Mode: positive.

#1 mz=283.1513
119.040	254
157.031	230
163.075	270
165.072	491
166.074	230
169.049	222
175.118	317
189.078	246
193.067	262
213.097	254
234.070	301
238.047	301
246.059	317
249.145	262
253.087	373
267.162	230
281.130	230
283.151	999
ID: Ion formula probably C15H23O5+. This scan alone may not settle the call. Some main peaks are unassigned, so the spectrum may be mixed. It comes off at 2.1 min.

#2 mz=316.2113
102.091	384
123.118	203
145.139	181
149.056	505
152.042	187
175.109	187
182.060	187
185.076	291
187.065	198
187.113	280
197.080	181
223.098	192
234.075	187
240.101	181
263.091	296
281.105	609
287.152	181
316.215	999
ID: Ion formula probably C16H30NO5+. This scan alone may not settle the call. Some main peaks are unassigned, so the spectrum may be mixed. It comes off at 2.2 min.

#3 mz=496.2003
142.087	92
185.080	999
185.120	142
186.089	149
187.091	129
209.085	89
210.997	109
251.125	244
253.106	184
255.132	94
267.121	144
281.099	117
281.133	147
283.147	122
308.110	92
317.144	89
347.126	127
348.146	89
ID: [M+NH4]+ of C20H30O13; a weak lead is Kelampayoside A, COc1cc(OC2OC(COC3OCC(O)(CO)C3O)C(O)C(O)C2O)cc(OC)c1OC or something close to it. This scan alone may not settle the call. It comes off at 2.2 min.
Chance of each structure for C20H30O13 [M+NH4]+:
- 0.11 COc1cc(OC2OC(COC3OCC(O)C(O)C3O)C(O)C(O)C2O)cc(OC)c1OC
- 0.05 Kelampayoside A, COc1cc(OC2OC(COC3OCC(O)(CO)C3O)C(O)C(O)C2O)cc(OC)c1OC
- 0.84 something else
Fragment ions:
- 185.080 C9H13O4+
- 251.125 C14H19O4+
- 253.106 C13H17O5+
- 267.121 C14H19O5+
- 317.144 C11H25O10+
- 348.146 C18H22NO6+

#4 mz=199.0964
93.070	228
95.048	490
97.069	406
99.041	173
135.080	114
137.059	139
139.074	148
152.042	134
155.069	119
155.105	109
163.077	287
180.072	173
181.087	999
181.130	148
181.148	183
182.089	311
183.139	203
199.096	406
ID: Ion formula probably C10H15O4+. It comes off at 2.2 min.
Chance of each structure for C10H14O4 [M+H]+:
- 0.17 CC1OC(=O)C2=C(O)CCCC2C1O
- 0.16 Cephalosporolide F, CC1CCC2(CC3OC(=O)CC3O2)O1
- 0.03 O=C1CC2CCCC3(OCCO3)C2O1
- 0.03 CC1CC(O)C2=C(O1)C(O)CCC2=O (in silico)
- 0.61 something else
Fragment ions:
- 93.070 C7H9+
- 95.048 C6H7O+
- 135.080 C9H11O+
- 137.059 C8H9O2+
- 139.074 C8H11O2+
- 155.069 C8H11O3+
- 155.105 C9H15O2+
- 163.077 C10H11O2+
- 181.087 C10H13O3+
- 199.096 C10H15O4+ (precursor)

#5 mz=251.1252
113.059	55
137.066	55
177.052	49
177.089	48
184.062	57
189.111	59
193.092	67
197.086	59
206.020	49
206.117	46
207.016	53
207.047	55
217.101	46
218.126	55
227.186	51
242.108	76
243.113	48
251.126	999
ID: Ion formula probably C12H20NaO4+. This scan alone may not settle the call. It comes off at 2.2 min.

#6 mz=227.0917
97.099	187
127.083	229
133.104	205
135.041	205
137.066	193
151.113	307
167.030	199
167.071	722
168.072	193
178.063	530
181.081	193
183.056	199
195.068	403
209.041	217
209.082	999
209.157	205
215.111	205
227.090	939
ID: Ion formula probably C11H15O5+. Some main peaks are unassigned, so the spectrum may be mixed. It comes off at 2.3 min.

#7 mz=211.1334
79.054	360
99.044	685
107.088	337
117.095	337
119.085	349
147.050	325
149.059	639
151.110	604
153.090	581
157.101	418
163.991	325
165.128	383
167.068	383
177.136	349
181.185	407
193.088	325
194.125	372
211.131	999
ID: Composition C12H19O3+; not identified further. It comes off at 2.3 min.

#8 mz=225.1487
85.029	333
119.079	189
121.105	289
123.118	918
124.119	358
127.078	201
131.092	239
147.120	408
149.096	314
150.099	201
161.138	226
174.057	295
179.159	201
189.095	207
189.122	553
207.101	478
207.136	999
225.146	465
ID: Composition C13H21O3+; not identified further. Some main peaks are unassigned, so the spectrum may be mixed. It comes off at 2.4 min.

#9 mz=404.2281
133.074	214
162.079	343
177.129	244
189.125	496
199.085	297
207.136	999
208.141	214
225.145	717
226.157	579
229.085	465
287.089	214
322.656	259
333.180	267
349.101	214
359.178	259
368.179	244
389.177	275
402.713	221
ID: Ion formula probably C19H34NO8+. This scan alone may not settle the call. Some main peaks are unassigned, so the spectrum may be mixed. It comes off at 2.4 min.

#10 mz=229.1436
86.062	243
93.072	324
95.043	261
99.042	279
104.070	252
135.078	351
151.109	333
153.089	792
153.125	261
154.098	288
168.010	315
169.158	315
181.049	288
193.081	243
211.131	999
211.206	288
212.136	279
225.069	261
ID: Composition C12H21O4+; not identified further. This scan alone may not settle the call. Some main peaks are unassigned, so the spectrum may be mixed. It comes off at 2.4 min.

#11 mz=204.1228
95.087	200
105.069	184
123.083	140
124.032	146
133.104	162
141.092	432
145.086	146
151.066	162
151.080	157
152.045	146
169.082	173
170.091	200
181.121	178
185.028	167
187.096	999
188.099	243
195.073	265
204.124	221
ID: Composition C9H18NO4+; not identified further. It comes off at 2.4 min.

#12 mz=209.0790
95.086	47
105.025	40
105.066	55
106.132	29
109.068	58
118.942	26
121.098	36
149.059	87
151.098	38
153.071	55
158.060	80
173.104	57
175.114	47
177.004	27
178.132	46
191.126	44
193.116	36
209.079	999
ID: Ion formula probably C9H14NaO4+. This scan alone may not settle the call. It comes off at 2.4 min.

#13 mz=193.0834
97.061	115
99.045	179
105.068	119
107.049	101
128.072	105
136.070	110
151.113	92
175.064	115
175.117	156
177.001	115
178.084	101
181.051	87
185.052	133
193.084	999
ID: Ion formula probably C9H14NaO3+. This scan alone may not settle the call. It comes off at 2.5 min.

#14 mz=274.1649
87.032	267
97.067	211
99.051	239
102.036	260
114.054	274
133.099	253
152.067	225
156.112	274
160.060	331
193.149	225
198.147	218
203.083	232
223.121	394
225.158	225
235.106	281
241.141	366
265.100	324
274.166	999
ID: Ion formula probably C13H24NO5+. This scan alone may not settle the call. It comes off at 2.5 min.

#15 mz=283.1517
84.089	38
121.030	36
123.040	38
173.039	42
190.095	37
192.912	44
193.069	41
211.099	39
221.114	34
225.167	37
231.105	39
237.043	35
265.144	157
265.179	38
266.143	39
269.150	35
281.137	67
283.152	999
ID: Ion formula probably C15H23O5+. This scan alone may not settle the call. It comes off at 2.5 min.

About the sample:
Acquired on: maXis
Method: reverse phase C18, positive ESI, Maxis Impact II
Run type: blank
Study: Lululemon clothes study
MassIVE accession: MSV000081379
